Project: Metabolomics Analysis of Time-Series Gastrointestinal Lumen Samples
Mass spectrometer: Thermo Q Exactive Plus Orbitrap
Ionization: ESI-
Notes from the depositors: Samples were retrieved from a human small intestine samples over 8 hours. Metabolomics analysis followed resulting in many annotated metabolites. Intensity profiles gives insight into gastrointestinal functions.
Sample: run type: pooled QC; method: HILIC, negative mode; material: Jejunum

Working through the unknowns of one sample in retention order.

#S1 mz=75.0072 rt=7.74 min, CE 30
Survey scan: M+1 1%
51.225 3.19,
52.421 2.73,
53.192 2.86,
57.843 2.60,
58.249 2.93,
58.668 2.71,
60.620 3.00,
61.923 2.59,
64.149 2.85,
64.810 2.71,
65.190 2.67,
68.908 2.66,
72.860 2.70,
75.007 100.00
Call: Likely inorganic or metal-containing ion.

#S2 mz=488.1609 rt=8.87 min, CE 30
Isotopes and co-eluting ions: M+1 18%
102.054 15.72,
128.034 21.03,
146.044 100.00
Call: Small ions: 128.034 C5H6NO3-, 102.054 C4H8NO2-.

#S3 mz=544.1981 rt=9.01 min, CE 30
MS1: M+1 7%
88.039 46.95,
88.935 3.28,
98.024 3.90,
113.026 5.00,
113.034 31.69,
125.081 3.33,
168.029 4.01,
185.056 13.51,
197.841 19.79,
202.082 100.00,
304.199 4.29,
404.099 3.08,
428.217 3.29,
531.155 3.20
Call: Small ions: 113.034 C4H5N2O2-, 88.039 C3H6NO2-. Ranked ion formulas (unconfirmed): C19H34N3O15- 0.27.
